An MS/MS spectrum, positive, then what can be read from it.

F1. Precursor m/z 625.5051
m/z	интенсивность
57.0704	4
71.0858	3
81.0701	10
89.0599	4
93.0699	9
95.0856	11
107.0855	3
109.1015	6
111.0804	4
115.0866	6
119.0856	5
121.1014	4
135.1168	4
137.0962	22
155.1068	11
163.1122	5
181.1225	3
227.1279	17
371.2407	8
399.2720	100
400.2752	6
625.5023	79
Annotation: Tentative formulas, best first: C37H69O7+ 0.56. Top candidate: [M+H]+ of C37H68O7. Under C37H69O7+: main product ions: 399.2720 C22H39O6+, 371.2407 C20H35O6+, 227.1279 C12H19O4+, 163.1122 C11H15O+, 155.1068 C9H15O2+, 137.0962 C9H13O+, 135.1168 C10H15+, 119.0856 C9H11+, 111.0804 C7H11O+, 109.1015 C8H13+, 95.0856 C7H11+, 93.0699 C7H9+, 81.0701 C6H9+. Retention time: 6.6 min.

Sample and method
Species: Homo sapiens
MS platform: Q Exactive
Preparation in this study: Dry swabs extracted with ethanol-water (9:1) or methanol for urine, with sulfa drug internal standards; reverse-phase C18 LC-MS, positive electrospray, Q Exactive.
Clinical group: healthy
Method: C18 positive ESI, Q Exactive
Extract: ethanol-water (9:1)
Material: nasal cavity
Study: Amerindians UrbanizationGradient
